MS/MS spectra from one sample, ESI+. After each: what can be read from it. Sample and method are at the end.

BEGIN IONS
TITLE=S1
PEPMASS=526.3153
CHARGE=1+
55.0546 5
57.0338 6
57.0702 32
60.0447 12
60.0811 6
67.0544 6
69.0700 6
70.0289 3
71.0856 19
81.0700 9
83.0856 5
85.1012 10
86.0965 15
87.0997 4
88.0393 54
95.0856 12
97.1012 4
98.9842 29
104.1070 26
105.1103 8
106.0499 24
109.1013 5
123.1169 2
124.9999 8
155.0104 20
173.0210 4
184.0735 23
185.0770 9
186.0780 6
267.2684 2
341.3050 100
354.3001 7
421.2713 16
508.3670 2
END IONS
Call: A weak lead: LPS 18:0, C24H48NO9P, [M+H]+. Confidence 0.68. Retention time: 201 s.
Peaks:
  421.2713 = C21H42O6P+ loss of C3H7NO3
  354.3001 = C21H40NO3+ loss of C3H9O6P
  341.3050 = C21H41O3+ loss of C3H8NO6P
  184.0735 = C5H15NO4P+
  173.0210 = C3H10O6P+
  155.0104 = C3H8O5P+
  124.9999 = C2H6O4P+
  109.1013 = C8H13+
  106.0499 = C3H8NO3+
  104.1070 = C5H14NO+
  98.9842 = H4O4P+
  97.1012 = C7H13+
  95.0856 = C7H11+
  88.0393 = C3H6NO2+
  86.0965 = C5H12N+
  85.1012 = C6H13+
  83.0856 = C6H11+
  81.0700 = C6H9+
  71.0856 = C5H11+
  69.0700 = C5H9+
  67.0544 = C5H7+
  60.0811 = C3H10N+
  60.0447 = C2H6NO+
  57.0702 = C4H9+
  57.0338 = C3H5O+
  55.0546 = C4H7+

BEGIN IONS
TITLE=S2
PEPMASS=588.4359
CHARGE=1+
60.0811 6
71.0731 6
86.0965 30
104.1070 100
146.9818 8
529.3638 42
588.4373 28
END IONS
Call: Probably LPC O-22:0, C30H64NO6P, as [M+Na]+. Confidence 0.81. Retention time: 202 s.
Peaks:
  588.4373 = C30H64NNaO6P+ (precursor)
  529.3638 = C27H55NaO6P+ loss of C3H9N
  146.9818 = C2H5NaO4P+
  104.1070 = C5H14NO+
  86.0965 = C5H12N+
  60.0811 = C3H10N+

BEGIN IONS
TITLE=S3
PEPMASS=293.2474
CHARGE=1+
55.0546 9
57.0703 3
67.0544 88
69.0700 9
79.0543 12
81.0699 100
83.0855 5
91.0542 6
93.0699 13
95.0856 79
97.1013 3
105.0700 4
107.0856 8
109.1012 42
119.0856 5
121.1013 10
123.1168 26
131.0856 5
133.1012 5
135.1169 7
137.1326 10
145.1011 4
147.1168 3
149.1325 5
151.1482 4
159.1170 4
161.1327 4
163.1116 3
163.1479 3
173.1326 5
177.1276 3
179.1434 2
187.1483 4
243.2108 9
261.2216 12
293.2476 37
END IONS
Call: A weak lead: FA 18:3 methyl ester, C19H32O2, [M+H]+. Confidence 0.84. Retention time: 204 s.
Peaks:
  293.2476 = C19H33O2+ (precursor)
  261.2216 = C18H29O+ loss of CH4O
  243.2108 = C18H27+ loss of CH6O2
  151.1482 = C11H19+ loss of C8H14O2
  149.1325 = C11H17+ loss of C8H16O2
  145.1011 = C11H13+ loss of C8H20O2
  137.1326 = C10H17+ loss of C9H16O2
  135.1169 = C10H15+ loss of C9H18O2
  133.1012 = C10H13+ loss of C9H20O2
  131.0856 = C10H11+ loss of C9H22O2
  123.1168 = C9H15+ loss of C10H18O2
  121.1013 = C9H13+ loss of C10H20O2
  119.0856 = C9H11+ loss of C10H22O2
  109.1012 = C8H13+ loss of C11H20O2
  107.0856 = C8H11+ loss of C11H22O2
  95.0856 = C7H11+ loss of C12H22O2
  93.0699 = C7H9+
  91.0542 = C7H7+
  83.0855 = C6H11+
  81.0699 = C6H9+
  79.0543 = C6H7+
  69.0700 = C5H9+
  67.0544 = C5H7+
  55.0546 = C4H7+

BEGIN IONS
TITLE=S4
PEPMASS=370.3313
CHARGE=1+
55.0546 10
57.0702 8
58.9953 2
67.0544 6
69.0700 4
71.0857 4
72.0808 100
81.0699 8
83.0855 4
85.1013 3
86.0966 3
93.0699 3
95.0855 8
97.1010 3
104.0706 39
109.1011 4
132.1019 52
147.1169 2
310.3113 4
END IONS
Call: Tentatively 2-(heptadecanoylamino)pentanoic acid, CCCCCCCCCCCCCCCCC(=O)NC(CCC)C(=O)O or a related isomer (C22H43NO3, [M+H]+). Class: Carboxylic acids and derivatives. Confidence 0.52. Retention time: 206 s.
Ranked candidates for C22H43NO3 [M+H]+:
  2-(heptadecanoylamino)pentanoic acid, CCCCCCCCCCCCCCCCC(=O)NC(CCC)C(=O)O, p=11%
  something else, p=89%
Peaks:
  132.1019 = C6H14NO2+
  109.1011 = C8H13+
  104.0706 = C4H10NO2+
  95.0855 = C7H11+
  83.0855 = C6H11+
  81.0699 = C6H9+
  72.0808 = C4H10N+
  71.0857 = C5H11+
  69.0700 = C5H9+
  67.0544 = C5H7+
  57.0702 = C4H9+
  55.0546 = C4H7+

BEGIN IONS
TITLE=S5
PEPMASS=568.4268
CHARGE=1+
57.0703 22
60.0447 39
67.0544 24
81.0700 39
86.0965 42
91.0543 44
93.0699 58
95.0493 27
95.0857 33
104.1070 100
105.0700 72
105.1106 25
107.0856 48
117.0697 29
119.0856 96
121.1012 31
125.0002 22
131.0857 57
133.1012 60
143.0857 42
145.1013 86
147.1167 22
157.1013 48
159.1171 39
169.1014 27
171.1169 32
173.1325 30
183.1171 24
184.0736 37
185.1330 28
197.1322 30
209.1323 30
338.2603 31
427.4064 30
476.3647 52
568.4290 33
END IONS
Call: Neutral losses: C2H8NO4P to 427.4064. Low-mass fragments fit 173.1325 C13H17+, 171.1169 C13H15+, 169.1014 C13H13+, 159.1171 C12H15+, 157.1013 C12H13+, 147.1167 C11H15+, 145.1013 C11H13+, 143.0857 C11H11+, 133.1012 C10H13+, 131.0857 C10H11+, 121.1012 C9H13+, 119.0856 C9H11+, 117.0697 C9H9+, 107.0856 C8H11+, 105.0700 C8H9+, 104.1070 C5H14NO+, 95.0857 C7H11+, 95.0493 C6H7O+, 93.0699 C7H9+, 91.0543 C7H7+, 86.0965 C5H12N+, 81.0700 C6H9+, 67.0544 C5H7+, 60.0447 C2H6NO+, 57.0703 C4H9+. Ranked ion formulas (unconfirmed): C38H54N3O+ 0.11. Retention time: 207 s.

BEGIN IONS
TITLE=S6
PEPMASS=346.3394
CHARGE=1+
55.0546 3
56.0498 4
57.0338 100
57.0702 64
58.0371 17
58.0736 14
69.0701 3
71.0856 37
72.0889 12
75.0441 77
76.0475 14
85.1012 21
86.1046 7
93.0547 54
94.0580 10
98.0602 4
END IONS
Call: Probably MG O-18:0, C21H44O3, as [M+H]+. The selected precursor is its M+1 isotope peak. Confidence 0.81. Retention time: 207 s.

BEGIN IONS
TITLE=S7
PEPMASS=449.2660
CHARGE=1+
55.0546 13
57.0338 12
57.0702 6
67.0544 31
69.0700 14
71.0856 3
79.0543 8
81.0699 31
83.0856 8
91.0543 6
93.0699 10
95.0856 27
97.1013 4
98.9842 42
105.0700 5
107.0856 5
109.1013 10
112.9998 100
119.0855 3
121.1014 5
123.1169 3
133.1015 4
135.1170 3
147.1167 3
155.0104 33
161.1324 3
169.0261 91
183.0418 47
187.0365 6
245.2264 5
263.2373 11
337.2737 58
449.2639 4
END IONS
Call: Likely formula C22H41O7P ([M+H]+, ion C22H42O7P+). Confidence 0.82. Retention time: 207 s.
Ranked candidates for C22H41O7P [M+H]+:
  CCCCCC=CCC=CCCCCCCCC(=O)OCC(O)COP(=O)(O)OC, p=44%
  CCCCCC=CCC=CCCCCCCCC(=O)OC(CO)COP(=O)(O)OC (in silico), p=5%
  something else, p=51%
Peaks:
  449.2639 = C22H42O7P+ (precursor)
  337.2737 = C21H37O3+ loss of CH5O4P
  263.2373 = C18H31O+ loss of C4H11O6P
  245.2264 = C18H29+
  187.0365 = C4H12O6P+
  183.0418 = C5H12O5P+
  169.0261 = C4H10O5P+
  155.0104 = C3H8O5P+
  121.1014 = C9H13+
  112.9998 = CH6O4P+
  109.1013 = C8H13+
  107.0856 = C8H11+
  105.0700 = C8H9+
  98.9842 = H4O4P+
  95.0856 = C7H11+
  93.0699 = C7H9+
  91.0543 = C7H7+
  83.0856 = C6H11+
  81.0699 = C6H9+
  79.0543 = C6H7+
  69.0700 = C5H9+
  67.0544 = C5H7+
  57.0702 = C4H9+
  57.0338 = C3H5O+
  55.0546 = C4H7+

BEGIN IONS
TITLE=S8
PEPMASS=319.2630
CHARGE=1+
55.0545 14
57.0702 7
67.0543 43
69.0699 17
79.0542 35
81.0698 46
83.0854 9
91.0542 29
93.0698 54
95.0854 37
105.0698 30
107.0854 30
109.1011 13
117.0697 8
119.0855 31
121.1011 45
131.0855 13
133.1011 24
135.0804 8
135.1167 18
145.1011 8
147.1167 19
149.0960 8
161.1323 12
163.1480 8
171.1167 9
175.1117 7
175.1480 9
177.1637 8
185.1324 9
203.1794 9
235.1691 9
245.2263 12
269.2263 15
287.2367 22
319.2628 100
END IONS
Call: A weak lead: FA 20:3;O methyl ester, C21H36O3, [M+H-H2O]+. Confidence 0.74. Retention time: 208 s.
Peaks:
  319.2628 = C21H35O2+ (precursor)
  287.2367 = C20H31O+ loss of CH4O
  269.2263 = C20H29+ loss of CH6O2
  245.2263 = C18H29+ loss of C3H6O2
  235.1691 = C15H23O2+ loss of C6H12
  203.1794 = C15H23+ loss of C6H12O2
  177.1637 = C13H21+ loss of C8H14O2
  175.1480 = C13H19+ loss of C8H16O2
  175.1117 = C12H15O+ loss of C9H20O
  171.1167 = C13H15+ loss of C8H20O2
  163.1480 = C12H19+ loss of C9H16O2
  161.1323 = C12H17+ loss of C9H18O2
  149.0960 = C10H13O+ loss of C11H22O
  147.1167 = C11H15+ loss of C10H20O2
  145.1011 = C11H13+ loss of C10H22O2
  135.1167 = C10H15+ loss of C11H20O2
  135.0804 = C9H11O+ loss of C12H24O
  133.1011 = C10H13+ loss of C11H22O2
  131.0855 = C10H11+ loss of C11H24O2
  121.1011 = C9H13+ loss of C12H22O2
  119.0855 = C9H11+
  117.0697 = C9H9+
  109.1011 = C8H13+
  107.0854 = C8H11+
  105.0698 = C8H9+
  95.0854 = C7H11+
  93.0698 = C7H9+
  91.0542 = C7H7+
  83.0854 = C6H11+
  81.0698 = C6H9+
  79.0542 = C6H7+
  69.0699 = C5H9+
  67.0543 = C5H7+
  57.0702 = C4H9+
  55.0545 = C4H7+

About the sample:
Species: Mus musculus
MS platform: Q Exactive
This injection: time: 89 days post infection; distance from anus: 25 cm; method: C8 reverse phase, positive mode, Q Exactive ddMS2; material: small intestine tissue; health: healthy; treatment: uninfected control; setting: jejunum
Project: Mice GIMap Small-Intestine Positive
